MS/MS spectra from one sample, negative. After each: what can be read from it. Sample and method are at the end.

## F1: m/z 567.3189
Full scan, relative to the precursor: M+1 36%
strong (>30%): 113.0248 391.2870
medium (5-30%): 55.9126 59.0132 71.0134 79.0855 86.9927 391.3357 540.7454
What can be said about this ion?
Mass differences fit C6H8O6 to 391.2870. Tentative formulas, best first: C31H43N4O6- (score 0.23, explains 44%). Retention time: 674 s. Collision energy 40.

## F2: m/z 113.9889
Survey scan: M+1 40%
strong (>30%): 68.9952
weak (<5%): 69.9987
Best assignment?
Likely Trifluoroacetic acid, O=C(O)C(F)(F)F (C2HF3O2, [M-H]-). Class: Carboxylic acids and derivatives. The selected precursor is its M+1 isotope peak. Retention time: 681 s. Collision energy 40.

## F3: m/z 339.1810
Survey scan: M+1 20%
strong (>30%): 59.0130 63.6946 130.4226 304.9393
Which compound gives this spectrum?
Best ion formula, uncertain: C18H27O6-. A better scan would help confirm this. Much of the strong signal is not assigned to this ion. Retention time: 677 s. Collision energy 40.

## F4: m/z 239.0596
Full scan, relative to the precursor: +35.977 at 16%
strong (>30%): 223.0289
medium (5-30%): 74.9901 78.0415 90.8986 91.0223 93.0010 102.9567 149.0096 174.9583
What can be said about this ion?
Tentative formulas, best first: C8H15O6S- (score 0.52, explains 51%). Top candidate: [M-H]- of C8H16O6S. Assuming C8H15O6S-: fragments: 223.0289 C7H11O6S-, 149.0096 C4H5O6-, 91.0223 C3H7OS-, 74.9901 C2H3OS-. Retention time: 671 s. Collision energy 40.

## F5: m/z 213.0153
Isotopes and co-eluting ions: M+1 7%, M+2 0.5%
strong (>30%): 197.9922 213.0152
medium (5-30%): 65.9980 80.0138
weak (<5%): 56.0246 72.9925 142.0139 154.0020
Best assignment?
Assigned ions: 80.0138 C4H2NO-, 65.9980 C3NO-. Best ion formula, uncertain: C7H5N2O6-. Retention time: 671 s. Collision energy 40.

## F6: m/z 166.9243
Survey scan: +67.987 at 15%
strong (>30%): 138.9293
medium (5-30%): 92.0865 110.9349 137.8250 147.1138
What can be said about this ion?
Mass differences fit CO to 138.9293. Retention time: 682 s. Collision energy 40.

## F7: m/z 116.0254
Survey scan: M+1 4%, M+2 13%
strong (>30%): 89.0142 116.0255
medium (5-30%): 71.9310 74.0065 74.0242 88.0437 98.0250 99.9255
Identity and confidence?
Mass differences fit HCN to 89.0142. The ion is C6H2N3-. A better scan would help confirm this. Retention time: 670 s. Collision energy 40.

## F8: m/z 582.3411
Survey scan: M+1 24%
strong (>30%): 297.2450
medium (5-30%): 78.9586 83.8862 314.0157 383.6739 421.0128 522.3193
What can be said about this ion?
Mass differences fit C2H4O2 to 522.3193. Fragment formulas: 522.3193 C25H49NO8P-, 78.9586 O3P-. The ion is C27H53NO10P-. Retention time: 679 s. Collision energy 40.

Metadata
Sample origin: Canis lupus familiaris
Mass spectrometer: Thermo Q Exactive Orbitrap
Run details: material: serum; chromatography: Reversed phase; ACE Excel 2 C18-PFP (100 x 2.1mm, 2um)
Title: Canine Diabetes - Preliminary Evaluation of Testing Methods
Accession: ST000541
